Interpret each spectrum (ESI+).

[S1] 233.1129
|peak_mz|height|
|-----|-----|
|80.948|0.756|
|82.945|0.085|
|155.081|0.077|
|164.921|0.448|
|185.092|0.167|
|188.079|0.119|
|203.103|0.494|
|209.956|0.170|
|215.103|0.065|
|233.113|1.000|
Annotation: Ion formula probably C9H17N2O5+. This spectrum alone may not be enough to confirm it. RT 36 s.

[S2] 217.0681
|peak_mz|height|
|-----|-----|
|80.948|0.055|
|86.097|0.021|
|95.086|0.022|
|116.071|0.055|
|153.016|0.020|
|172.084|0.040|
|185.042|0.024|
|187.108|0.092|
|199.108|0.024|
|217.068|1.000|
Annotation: Losses from the precursor: CH4O to 185.042. RT 38 s.

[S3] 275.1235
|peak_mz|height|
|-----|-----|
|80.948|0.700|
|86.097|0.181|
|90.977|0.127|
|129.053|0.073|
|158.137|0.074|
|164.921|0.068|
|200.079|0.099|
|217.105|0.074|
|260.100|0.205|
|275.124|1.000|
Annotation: Composition C11H19N2O6+; not identified further. This scan alone may not settle the call. RT 39 s.

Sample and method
Source given for the study: environmental samples
Mass spectrometer: Q Exactive
Sample metadata: method: IODA acquisition, positive mode; material: seawater dissolved organic matter
Dataset: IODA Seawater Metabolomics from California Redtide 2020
